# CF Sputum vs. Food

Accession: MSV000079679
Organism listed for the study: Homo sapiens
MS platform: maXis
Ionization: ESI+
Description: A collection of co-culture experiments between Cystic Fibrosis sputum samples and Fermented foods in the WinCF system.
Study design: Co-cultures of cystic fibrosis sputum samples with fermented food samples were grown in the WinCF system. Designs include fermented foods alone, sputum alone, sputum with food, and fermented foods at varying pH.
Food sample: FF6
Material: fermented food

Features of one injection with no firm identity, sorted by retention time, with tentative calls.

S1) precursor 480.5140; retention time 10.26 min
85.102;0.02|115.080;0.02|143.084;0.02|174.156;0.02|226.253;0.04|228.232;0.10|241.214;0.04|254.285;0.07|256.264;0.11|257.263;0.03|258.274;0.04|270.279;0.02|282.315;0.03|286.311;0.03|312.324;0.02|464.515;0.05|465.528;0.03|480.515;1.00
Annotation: Tentative composition C32H66NO+.

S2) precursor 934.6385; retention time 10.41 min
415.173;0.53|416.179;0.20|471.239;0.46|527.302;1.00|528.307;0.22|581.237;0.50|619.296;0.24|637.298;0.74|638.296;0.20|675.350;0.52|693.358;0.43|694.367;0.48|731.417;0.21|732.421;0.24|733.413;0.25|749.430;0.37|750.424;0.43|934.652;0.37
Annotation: Assigned ions: 581.237 C32H37O10+, 527.302 C31H43O7+. Tentative composition C56H88NO10+.

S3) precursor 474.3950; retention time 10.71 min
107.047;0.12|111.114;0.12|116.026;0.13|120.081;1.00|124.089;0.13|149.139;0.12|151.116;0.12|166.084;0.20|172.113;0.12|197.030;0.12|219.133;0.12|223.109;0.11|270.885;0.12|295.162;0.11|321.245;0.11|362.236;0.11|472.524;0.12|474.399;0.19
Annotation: Main product ions: 172.113 C12H14N+, 120.081 C8H10N+. Likely formula C30H51NO3 ([M+H]+, ion C30H52NO3+).

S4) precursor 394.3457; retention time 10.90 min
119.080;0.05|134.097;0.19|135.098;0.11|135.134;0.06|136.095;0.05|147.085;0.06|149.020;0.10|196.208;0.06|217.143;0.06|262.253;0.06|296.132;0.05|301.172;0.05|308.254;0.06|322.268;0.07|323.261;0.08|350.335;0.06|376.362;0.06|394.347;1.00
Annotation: Tentative composition C28H44N+. This scan alone may not settle the call.

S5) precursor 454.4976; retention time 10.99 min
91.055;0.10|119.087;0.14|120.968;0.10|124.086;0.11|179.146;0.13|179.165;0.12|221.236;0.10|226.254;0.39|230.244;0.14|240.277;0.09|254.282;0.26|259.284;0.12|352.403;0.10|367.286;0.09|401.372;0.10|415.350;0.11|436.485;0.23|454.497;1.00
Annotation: Tentative composition C30H64NO+.

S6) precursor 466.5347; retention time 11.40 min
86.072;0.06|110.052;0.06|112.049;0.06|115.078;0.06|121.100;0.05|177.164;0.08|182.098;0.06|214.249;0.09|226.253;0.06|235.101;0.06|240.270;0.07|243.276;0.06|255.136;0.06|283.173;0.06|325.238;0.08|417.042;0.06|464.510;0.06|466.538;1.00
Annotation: Tentative composition C32H68N+.

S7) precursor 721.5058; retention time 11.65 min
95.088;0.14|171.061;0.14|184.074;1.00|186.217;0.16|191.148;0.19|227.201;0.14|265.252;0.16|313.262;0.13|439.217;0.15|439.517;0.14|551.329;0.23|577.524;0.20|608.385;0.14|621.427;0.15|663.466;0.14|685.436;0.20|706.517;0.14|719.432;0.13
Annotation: Tentative composition C44H70N2O4P+. Another ion of the same compound would help confirm this.

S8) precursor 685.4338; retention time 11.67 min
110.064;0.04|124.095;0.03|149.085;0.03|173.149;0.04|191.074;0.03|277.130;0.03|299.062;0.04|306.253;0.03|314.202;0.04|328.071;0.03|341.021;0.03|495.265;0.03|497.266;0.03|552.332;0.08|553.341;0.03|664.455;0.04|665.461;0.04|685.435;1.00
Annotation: Tentative composition C42H63NaO4P+. Another ion of the same compound would help confirm this.

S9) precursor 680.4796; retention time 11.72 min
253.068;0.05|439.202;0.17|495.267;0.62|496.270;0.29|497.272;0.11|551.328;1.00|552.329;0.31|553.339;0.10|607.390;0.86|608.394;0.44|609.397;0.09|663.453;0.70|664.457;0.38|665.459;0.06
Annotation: Peaks explained: 663.453 C42H64O4P+, 607.390 C38H56O4P+, 551.328 C34H48O4P+, 495.267 C30H40O4P+. [M+NH4]+ of C42H63O4P, probably Tris(2,4-di-tert-butylphenyl)phosphate, CC(C)(C)c1ccc(OP(=O)(Oc2ccc(C(C)(C)C)cc2C(C)(C)C)Oc2ccc(C(C)(C)C)cc2C(C)(C)C)c(C(C)(C)C)c1. Class: Organic phosphoric acids and derivatives.
Possible structures for C42H63O4P [M+NH4]+ (probability): 0.73 Tris(2,4-di-tert-butylphenyl)phosphate, CC(C)(C)c1ccc(OP(=O)(Oc2ccc(C(C)(C)C)cc2C(C)(C)C)Oc2ccc(C(C)(C)C)cc2C(C)(C)C)c(C(C)(C)C)c1; 0.27 something else

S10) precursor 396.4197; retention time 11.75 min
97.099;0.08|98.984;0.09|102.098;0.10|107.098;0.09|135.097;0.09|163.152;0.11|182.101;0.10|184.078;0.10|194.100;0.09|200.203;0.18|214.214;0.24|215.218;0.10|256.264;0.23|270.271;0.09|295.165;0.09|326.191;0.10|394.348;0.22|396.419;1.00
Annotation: Tentative composition C26H54NO+. This scan alone may not settle the call.

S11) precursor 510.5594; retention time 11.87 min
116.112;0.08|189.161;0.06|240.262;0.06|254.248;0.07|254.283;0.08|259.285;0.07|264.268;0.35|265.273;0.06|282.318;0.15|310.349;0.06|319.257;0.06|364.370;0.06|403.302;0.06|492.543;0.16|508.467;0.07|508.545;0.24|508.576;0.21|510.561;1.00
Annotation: Tentative composition C34H72NO+. This scan alone may not settle the call.

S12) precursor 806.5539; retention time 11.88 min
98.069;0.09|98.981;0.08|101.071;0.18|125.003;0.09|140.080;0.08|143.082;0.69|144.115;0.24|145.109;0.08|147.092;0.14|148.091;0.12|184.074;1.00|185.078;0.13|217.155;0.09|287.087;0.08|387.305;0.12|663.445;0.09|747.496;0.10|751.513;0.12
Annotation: Fragment formulas: 751.513 C39H76O11P+, 387.305 C29H39+, 184.074 C5H15NO4P+. Tentative composition C42H81NO11P+.

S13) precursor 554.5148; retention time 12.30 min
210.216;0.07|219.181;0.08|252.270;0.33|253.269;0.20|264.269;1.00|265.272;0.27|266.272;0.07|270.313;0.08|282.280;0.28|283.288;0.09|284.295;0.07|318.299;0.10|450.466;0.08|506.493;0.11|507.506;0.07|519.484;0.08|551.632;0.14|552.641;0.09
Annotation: Peaks explained: 264.269 C18H34N+, 252.270 C17H34N+. Probably Cer 34:1;O3, C34H67NO4, as [M+H]+.

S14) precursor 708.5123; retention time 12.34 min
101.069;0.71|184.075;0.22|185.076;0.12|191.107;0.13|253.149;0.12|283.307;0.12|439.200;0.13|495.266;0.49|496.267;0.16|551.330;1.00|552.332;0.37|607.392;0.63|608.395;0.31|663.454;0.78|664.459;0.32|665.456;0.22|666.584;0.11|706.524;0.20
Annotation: Losses from the precursor: C2H7N to 663.454.

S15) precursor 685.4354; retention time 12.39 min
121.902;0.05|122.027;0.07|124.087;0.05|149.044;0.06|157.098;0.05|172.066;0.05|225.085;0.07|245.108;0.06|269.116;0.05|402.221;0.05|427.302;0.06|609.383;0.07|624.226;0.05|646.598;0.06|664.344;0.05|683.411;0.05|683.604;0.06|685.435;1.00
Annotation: Ion formula C42H63NaO4P+; adduct and structure open. Another ion of the same compound would help confirm this.
